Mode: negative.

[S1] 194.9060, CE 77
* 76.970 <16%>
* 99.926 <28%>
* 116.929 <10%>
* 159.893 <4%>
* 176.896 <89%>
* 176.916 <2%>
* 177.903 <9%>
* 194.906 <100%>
Likely inorganic or metal-containing ion. Observed at 16.4 min.

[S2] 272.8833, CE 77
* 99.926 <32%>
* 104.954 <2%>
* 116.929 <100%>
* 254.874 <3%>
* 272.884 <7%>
Likely inorganic or metal-containing ion. A better scan would help confirm this. Observed at 16.4 min.

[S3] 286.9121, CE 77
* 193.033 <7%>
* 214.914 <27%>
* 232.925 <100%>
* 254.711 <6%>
Likely inorganic or metal-containing ion. Observed at 16.4 min.

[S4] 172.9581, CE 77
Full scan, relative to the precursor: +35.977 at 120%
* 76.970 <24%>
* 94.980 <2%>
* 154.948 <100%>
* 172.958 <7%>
Likely inorganic or metal-containing ion. Observed at 16.4 min.

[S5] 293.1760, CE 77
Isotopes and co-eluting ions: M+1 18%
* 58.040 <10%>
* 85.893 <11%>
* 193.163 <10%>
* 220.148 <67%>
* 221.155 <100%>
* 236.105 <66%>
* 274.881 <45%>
Candidate ion formulas, none certain: C17H25O4- 0.85. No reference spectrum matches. Observed at 16.4 min.

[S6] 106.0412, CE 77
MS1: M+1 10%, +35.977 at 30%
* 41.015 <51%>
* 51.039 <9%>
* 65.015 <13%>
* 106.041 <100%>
C5H4N3-; most likely C5H5N3 as [M-H]-. No structure assigned. Observed at 16.4 min.
Peak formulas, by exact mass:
- m/z 106.041 precursor
- m/z 65.015 C3HN2- (C2H3N lost)

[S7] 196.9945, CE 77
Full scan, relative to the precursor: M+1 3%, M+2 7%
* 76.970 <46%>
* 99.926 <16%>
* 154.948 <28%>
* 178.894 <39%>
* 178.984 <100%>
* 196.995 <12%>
Likely inorganic or metal-containing ion. Observed at 16.4 min.

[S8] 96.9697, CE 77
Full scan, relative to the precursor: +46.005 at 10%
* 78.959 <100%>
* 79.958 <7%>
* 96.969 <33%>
Tentative composition CH2ClO3-. A better scan would help confirm this. Observed at 16.4 min.
Possible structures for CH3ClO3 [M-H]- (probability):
- chloromethanetriol, OC(O)(O)Cl, p=0.21
- not listed, p=0.79
Peak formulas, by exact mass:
- m/z 96.969 precursor
- m/z 78.959 CClO2- (H2O lost)

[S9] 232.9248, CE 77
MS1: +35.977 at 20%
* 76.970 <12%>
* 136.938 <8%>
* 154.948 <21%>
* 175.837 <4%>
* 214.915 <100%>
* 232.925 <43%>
Likely inorganic or metal-containing ion. Observed at 16.5 min.

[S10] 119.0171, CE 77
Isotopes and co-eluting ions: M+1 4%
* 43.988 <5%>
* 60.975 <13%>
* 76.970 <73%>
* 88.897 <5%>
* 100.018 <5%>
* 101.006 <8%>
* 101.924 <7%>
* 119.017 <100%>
Tentative composition C4H7O2S-. Likely class: Sulfonyls. Observed at 16.5 min.
Peak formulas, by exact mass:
- m/z 119.017 precursor
- m/z 101.006 C4H5OS- (H2O lost)
- m/z 76.970 CHO2S- (C3H6 lost)
- m/z 60.975 CHOS- (C3H6O lost)

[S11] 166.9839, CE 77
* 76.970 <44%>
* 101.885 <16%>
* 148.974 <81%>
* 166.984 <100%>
Tentative composition C4H7O3S2-. A better scan would help confirm this. Observed at 16.5 min.
Peak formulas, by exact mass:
- m/z 166.984 precursor
- m/z 148.974 C4H5O2S2- (H2O lost)
- m/z 76.970 CHO2S- (C3H6OS lost)

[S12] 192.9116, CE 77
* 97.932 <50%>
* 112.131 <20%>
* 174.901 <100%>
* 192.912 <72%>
Likely inorganic or metal-containing ion. Observed at 16.5 min.

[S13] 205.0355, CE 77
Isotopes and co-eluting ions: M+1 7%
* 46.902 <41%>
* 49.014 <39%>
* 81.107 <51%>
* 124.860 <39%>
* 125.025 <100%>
C7H9O7-; most likely C7H10O7 as [M-H]-. No structure assigned. Some main peaks are unassigned, so the spectrum may be mixed. Observed at 16.5 min.

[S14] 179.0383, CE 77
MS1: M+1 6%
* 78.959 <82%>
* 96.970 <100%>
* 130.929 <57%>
Tentative composition C6H11O4S-. A better scan would help confirm this. Some main peaks are unassigned, so the spectrum may be mixed. Observed at 16.5 min.

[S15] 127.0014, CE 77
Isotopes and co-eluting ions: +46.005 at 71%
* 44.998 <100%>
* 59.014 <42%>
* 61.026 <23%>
Reads as salt cluster ion (C3H4O4Na-). A better scan would help confirm this. Observed at 16.5 min.

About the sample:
Organism or sample type: Escherichia coli
Acquired on: Thermo Orbitrap Exploris 240
Run details: strain: clinical isolate; dose: 4x MIC; material: bacterial cell pellet; time: 0 h
Project: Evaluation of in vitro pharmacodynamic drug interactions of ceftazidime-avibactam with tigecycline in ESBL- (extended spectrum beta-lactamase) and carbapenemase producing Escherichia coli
